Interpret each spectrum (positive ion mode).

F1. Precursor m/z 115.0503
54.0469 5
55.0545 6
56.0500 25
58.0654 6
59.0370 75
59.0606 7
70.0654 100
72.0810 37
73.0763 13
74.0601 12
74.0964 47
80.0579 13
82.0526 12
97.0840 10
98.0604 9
Tentative composition C4H7N2O2+. It comes off at 19.7 min.

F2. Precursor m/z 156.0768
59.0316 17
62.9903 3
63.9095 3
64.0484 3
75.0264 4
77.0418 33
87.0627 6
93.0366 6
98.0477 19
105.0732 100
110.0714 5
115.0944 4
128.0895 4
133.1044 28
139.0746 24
Tentative composition C6H10N3O2+. This scan alone may not settle the call. Much of the strong signal is not assigned to this ion. It comes off at 19.8 min.

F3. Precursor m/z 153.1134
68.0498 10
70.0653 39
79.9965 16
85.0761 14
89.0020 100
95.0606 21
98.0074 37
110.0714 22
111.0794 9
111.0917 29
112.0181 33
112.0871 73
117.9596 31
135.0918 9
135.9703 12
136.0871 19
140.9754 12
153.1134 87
Composition C7H13N4+; not identified further. It comes off at 20.0 min.

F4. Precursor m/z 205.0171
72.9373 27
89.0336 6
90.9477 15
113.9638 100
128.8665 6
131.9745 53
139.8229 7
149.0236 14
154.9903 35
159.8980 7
Likely inorganic or metal-containing ion. Estimated probability 0.80. It comes off at 20.0 min.

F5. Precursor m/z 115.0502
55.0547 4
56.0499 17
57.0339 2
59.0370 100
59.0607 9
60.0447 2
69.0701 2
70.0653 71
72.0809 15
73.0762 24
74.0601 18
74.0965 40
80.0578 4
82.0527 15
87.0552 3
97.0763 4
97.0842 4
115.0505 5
Tentative composition C4H7N2O2+. It comes off at 20.1 min.

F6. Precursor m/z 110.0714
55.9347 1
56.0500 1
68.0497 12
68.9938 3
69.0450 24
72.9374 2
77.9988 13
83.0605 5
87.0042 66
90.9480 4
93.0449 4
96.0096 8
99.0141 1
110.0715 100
Tentative composition C5H8N3+. It comes off at 20.2 min.

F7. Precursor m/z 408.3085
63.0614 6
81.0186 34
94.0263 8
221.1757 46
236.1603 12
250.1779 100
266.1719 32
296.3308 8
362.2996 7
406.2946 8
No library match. Ranked ion formulas (unconfirmed): C22H43NNaO4+ (69% of fragment height). It comes off at 20.3 min.

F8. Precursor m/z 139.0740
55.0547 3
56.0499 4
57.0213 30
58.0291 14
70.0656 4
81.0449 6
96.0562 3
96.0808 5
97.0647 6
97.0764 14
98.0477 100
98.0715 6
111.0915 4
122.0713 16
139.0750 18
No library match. No formula scored well. Low-mass fragments fit 122.0713 C6H8N3+, 98.0715 C4H8N3+, 97.0764 C5H9N2+, 97.0647 C6H9O+, 81.0449 C4H5N2+. It comes off at 20.3 min.

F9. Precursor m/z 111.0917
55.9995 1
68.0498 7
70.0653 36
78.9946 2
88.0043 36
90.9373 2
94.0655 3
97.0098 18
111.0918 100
Composition C6H11N2+; not identified further. It comes off at 20.3 min.

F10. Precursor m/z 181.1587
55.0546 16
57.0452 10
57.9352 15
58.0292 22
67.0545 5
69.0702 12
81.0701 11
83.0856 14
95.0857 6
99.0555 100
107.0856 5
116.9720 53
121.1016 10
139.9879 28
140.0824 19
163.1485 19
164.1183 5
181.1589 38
Composition C12H21O+; not identified further. Much of the strong signal is not assigned to this ion. It comes off at 20.5 min.

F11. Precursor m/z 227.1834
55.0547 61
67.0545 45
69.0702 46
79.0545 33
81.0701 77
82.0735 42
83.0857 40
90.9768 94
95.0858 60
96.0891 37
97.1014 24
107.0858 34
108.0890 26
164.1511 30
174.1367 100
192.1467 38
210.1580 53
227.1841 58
Composition C13H24NO2+; not identified further. What was isolated is the M+1 isotope of that ion. It comes off at 20.5 min.

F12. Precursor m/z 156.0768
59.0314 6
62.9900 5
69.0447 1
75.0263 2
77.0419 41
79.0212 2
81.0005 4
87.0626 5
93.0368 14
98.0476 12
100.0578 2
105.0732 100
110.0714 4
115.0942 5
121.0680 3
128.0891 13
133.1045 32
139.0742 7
Tentative composition C6H10N3O2+. This scan alone may not settle the call. Much of the strong signal is not assigned to this ion. It comes off at 20.6 min.

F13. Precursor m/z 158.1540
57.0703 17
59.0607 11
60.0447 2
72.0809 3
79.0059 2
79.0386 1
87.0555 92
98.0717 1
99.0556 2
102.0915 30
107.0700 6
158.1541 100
Ion C9H20NO+, likely [M+H]+ of C9H19NO; structure open. It comes off at 20.6 min.

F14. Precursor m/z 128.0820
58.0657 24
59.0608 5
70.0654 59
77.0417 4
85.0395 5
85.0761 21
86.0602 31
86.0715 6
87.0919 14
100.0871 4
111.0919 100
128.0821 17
Tentative composition C5H10N3O+. Estimated probability 0.80. It comes off at 20.7 min.
Assigned peaks: 128.0821 C5H10N3O+ precursor; 86.0715 C3H8N3+ loss of C2H2O; 86.0602 C4H8NO+ loss of CH2N2; 85.0761 C4H9N2+ loss of HNCO; 85.0395 C3H5N2O+ loss of C2H5N; 70.0654 C4H8N+ loss of CH2N2O; 59.0608 C2H7N2+ loss of C3H3NO; 58.0657 C3H8N+ loss of C2H2N2O

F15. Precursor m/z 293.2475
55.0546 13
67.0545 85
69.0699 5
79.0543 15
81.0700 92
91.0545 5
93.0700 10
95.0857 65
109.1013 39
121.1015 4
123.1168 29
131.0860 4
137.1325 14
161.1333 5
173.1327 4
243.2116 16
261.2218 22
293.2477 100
Likely the lipid FA 18:3 methyl ester (C19H32O2, [M+H]+). Estimated probability 0.72. It comes off at 20.9 min.
Assigned peaks: 293.2477 C19H33O2+ precursor; 261.2218 C18H29O+ loss of CH4O; 243.2116 C18H27+ loss of CH6O2; 161.1333 C12H17+ loss of C7H16O2; 137.1325 C10H17+ loss of C9H16O2; 131.0860 C10H11+ loss of C9H22O2; 123.1168 C9H15+ loss of C10H18O2; 121.1015 C9H13+ loss of C10H20O2; 109.1013 C8H13+ loss of C11H20O2; 95.0857 C7H11+ loss of C12H22O2; 93.0700 C7H9+; 91.0545 C7H7+; 81.0700 C6H9+; 79.0543 C6H7+; 69.0699 C5H9+; 67.0545 C5H7+; 55.0546 C4H7+

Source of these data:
Sample origin: Camellia sinensis
Instrument: Thermo Q-Exactive Focus
Sample metadata: treatment: Liubao tea; material: dark tea leaves; factory: Guangxi Wuzhou Maosheng Tea Industry Co. Ltd; time: 3 years storage
Data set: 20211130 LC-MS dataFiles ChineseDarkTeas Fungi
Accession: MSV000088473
